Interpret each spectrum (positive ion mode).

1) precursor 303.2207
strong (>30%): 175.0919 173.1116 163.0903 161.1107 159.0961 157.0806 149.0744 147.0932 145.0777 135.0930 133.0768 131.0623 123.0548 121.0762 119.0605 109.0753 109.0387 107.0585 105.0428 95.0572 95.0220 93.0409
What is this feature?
Formula: undetermined. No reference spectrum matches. RT = 0.0 min

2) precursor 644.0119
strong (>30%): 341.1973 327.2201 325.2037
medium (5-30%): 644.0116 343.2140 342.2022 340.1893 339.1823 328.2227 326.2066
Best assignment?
Reads as inorganic or metal-containing ion. This scan alone may not settle the call. RT = 0.0 min

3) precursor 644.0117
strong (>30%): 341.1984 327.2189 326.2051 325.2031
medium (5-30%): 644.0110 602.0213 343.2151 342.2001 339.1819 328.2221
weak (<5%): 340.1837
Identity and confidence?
Reads as inorganic or metal-containing ion. This scan alone may not settle the call. RT = 0.1 min

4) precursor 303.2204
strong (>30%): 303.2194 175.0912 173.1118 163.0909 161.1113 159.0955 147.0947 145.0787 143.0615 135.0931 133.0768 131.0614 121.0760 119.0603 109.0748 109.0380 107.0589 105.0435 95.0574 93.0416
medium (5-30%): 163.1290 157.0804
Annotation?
Formula: undetermined. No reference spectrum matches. RT = 0.1 min

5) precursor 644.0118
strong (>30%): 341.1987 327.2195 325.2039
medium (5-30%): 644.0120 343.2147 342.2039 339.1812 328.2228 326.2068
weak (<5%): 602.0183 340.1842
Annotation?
Reads as inorganic or metal-containing ion. This scan alone may not settle the call. RT = 0.1 min

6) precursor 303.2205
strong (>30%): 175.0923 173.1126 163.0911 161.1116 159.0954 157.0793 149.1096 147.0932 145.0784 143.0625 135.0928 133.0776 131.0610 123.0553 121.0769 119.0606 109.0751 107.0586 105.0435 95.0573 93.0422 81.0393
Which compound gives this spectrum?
Formula: undetermined. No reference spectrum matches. RT = 0.1 min

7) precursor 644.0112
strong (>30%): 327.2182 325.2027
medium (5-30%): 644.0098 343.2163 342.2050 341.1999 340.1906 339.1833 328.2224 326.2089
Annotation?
Reads as inorganic or metal-containing ion. This scan alone may not settle the call. RT = 0.1 min

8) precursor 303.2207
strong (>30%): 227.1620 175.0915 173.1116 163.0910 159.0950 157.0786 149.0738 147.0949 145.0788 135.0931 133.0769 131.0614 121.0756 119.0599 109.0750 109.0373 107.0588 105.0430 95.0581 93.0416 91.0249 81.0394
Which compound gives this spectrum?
Formula: undetermined. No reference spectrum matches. RT = 0.1 min

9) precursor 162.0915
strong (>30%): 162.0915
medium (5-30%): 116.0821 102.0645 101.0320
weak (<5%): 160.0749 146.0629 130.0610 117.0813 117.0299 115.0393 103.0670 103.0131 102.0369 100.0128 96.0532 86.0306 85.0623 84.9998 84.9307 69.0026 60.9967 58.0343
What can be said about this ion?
Formula: undetermined. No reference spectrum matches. RT = 0.3 min

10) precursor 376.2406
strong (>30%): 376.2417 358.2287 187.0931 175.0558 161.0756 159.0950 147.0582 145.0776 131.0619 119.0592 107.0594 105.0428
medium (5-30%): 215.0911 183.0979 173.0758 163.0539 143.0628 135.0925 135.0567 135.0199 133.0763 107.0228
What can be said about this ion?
Losses from the precursor: H2O to 358.2287. Formula: undetermined. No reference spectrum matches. RT = 0.4 min

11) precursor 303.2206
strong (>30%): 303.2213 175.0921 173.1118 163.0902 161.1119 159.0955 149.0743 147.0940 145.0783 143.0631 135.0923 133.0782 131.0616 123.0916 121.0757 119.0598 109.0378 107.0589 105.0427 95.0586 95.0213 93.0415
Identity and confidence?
Formula: undetermined. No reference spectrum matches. RT = 0.4 min

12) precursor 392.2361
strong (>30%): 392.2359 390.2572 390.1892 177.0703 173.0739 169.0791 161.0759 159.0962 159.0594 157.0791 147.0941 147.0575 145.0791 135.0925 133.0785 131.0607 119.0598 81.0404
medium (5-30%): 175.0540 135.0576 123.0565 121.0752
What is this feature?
Small ions: 119.0598 C7H7N2+. Formula: undetermined. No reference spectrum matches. RT = 0.5 min

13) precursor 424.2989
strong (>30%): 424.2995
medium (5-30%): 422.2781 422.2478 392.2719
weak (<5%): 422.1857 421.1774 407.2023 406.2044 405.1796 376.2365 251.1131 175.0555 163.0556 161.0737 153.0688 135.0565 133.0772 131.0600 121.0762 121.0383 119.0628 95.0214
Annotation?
Losses from the precursor: CH4O to 392.2719. Formula: undetermined. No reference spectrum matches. RT = 0.5 min

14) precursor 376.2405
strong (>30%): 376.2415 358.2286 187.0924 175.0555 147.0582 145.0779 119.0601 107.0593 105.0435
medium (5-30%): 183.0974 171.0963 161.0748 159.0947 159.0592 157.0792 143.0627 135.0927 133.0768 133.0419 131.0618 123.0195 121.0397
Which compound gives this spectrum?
Losses from the precursor: H2O to 358.2286. Small ions: 123.0195 C5H3N2O2+, 119.0601 C7H7N2+. Formula: undetermined. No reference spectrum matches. RT = 0.5 min

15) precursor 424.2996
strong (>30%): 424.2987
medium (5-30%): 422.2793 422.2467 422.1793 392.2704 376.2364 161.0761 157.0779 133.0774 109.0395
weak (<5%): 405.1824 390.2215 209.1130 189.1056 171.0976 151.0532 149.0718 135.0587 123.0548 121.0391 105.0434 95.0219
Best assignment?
Small ions: 109.0395 C5H5N2O+. Formula: undetermined. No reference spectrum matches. RT = 0.5 min

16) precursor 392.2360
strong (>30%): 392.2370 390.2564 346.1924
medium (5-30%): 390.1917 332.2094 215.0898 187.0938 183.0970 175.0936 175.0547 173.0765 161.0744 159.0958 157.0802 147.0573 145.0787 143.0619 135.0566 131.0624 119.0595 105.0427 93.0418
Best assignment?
Losses from the precursor: C2H6O to 346.1924. Formula: undetermined. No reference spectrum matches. RT = 0.5 min

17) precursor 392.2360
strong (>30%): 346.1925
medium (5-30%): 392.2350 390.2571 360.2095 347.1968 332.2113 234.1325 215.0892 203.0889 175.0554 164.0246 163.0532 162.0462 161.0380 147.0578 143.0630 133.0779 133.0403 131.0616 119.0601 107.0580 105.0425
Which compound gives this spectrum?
Losses from the precursor: CH4O to 360.2095, C2H6O to 346.1925. Small ions: 119.0601 C7H7N2+. Formula: undetermined. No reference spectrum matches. RT = 0.6 min

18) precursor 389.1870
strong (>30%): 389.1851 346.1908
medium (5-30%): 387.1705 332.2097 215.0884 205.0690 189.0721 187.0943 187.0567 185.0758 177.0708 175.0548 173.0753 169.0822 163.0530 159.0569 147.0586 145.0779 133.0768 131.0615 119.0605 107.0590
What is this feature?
Small ions: 119.0605 C7H7N2+. Formula: undetermined. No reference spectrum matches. RT = 0.6 min

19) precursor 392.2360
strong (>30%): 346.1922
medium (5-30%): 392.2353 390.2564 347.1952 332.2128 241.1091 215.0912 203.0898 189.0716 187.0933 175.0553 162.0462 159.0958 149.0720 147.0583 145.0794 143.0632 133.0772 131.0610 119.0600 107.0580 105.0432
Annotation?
Losses from the precursor: C2H6O to 346.1922. Small ions: 119.0600 C7H7N2+. Formula: undetermined. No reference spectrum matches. RT = 0.6 min

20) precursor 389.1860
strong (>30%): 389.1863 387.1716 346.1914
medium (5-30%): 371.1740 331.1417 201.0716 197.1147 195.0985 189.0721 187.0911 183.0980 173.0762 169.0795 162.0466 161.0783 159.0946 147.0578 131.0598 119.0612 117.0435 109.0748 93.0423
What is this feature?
Losses from the precursor: H2O to 371.1740. Formula: undetermined. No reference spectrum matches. RT = 0.6 min

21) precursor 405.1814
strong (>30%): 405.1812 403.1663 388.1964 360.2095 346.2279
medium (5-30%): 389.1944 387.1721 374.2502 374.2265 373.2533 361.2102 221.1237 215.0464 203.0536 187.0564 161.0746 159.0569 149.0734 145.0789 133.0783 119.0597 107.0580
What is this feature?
Tentative composition C24H25N2O4+. This scan alone may not settle the call. Much of the strong signal is not assigned to this ion. RT = 0.6 min

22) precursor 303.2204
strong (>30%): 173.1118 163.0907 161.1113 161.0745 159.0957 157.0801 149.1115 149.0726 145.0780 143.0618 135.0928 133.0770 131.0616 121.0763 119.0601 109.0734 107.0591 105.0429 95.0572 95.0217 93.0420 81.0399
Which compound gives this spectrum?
Formula: undetermined. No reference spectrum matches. RT = 0.6 min

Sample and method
Sample origin: Sarcophyton glaucum
MS platform: maXis
Strain: S. glaucum clade D
Setting: Turtle Cove
Latitude and longitude as deposited: 7.08 N, 134.26 E
Extract: dichloromethane-methanol (1:1)
Material: soft coral crude extract
Method: C18 reverse phase, ESI positive, maXis
Title: Sarcophyton coral samples from Palau
Tags: Sarcophyton, cembrane, cembranoid, terpene, diterpene, Palau
Accession: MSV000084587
